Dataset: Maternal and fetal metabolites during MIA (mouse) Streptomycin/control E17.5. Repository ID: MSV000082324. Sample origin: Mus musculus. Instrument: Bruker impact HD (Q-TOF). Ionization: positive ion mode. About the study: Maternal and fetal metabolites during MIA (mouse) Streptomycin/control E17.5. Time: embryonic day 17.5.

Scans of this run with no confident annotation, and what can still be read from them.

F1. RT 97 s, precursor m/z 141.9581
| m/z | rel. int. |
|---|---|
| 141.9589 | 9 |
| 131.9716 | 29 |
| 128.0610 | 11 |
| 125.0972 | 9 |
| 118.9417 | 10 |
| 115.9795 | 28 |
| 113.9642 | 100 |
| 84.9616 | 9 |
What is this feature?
Likely inorganic or metal-containing ion. (p = 0.80)

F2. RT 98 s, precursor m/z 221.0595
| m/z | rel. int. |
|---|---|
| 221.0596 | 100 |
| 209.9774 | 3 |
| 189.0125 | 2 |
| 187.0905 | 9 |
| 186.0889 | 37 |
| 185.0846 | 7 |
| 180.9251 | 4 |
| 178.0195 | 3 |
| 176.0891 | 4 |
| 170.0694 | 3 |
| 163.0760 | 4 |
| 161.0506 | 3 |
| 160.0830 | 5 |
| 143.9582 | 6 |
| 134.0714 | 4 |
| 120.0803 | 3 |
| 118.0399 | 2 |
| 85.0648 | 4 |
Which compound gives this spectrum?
Ion C10H10ClN4+, likely [M+H]+ of C10H9ClN4; structure open. A better scan would help confirm this. (p = 0.90)

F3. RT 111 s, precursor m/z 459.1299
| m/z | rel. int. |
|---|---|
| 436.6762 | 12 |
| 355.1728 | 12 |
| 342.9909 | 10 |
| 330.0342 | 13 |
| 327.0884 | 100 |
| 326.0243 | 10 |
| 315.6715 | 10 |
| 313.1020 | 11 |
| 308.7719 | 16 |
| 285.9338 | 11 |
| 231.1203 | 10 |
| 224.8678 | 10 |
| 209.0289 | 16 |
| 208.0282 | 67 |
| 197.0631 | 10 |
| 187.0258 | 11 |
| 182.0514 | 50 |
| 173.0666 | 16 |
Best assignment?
Tentatively CSc1nc(NC(=O)NC(C(=O)O)C(C)O)c2ncn(C3OC(CO)C(O)C3O)c2n1 (C16H22N6O8S, [M+H]+). Class: Purine nucleosides. (p = 0.50).
Candidates for C16H22N6O8S [M+H]+, with the chance of each: 0.50 CSc1nc(NC(=O)NC(C(=O)O)C(C)O)c2ncn(C3OC(CO)C(O)C3O)c2n1; 0.50 other

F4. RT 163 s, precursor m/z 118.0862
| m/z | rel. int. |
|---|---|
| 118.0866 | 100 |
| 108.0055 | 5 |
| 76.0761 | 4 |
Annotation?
Ion formula probably C5H12NO2+. May be an in-source fragment.

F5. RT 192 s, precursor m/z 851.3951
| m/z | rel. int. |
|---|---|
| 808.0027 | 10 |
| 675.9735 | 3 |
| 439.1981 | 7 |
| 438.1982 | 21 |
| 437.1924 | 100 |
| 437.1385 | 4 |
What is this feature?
Ion formula probably C48H60NaO12+. (p = 0.79)

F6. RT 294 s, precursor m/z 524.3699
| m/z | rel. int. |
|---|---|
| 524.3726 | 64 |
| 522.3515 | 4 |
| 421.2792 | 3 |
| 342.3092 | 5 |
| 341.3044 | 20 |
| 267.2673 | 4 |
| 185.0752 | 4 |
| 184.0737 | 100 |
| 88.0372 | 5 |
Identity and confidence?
Ion formula C26H55NO7P+; adduct and structure open. Class: Glycerophospholipids. A better scan would help confirm this. (p = 0.98)

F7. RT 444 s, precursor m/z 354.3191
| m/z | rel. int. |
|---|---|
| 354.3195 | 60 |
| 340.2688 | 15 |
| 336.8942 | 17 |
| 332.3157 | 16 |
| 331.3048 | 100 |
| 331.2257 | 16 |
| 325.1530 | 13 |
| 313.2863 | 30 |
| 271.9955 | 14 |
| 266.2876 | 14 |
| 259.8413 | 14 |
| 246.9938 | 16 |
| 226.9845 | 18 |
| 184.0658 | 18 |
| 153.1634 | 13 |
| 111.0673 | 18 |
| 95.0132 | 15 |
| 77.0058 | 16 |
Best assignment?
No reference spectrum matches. Formula: undetermined.

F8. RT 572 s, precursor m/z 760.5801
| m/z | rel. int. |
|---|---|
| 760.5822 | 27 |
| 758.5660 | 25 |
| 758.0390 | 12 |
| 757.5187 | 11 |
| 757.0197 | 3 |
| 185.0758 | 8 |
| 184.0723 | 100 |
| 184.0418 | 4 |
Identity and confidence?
Tentatively the lipid PC 34:1 (C42H82NO8P, [M+H]+). A better scan would help confirm this. (p = 0.67)
